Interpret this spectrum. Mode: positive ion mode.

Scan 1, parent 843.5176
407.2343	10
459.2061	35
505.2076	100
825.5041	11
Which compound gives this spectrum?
Best ion formula, uncertain: C46H77NaO10P+. A better scan would help confirm this. Eluted at 830 s.

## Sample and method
Source: Homo sapiens
Mass spectrometer: LTQ Orbitrap Velos
Time: 24 h
Material: cells
Treatment: SARS-CoV-2 infection (USA-WA1/2020)
Strain: HEK293T-ACE2
Title: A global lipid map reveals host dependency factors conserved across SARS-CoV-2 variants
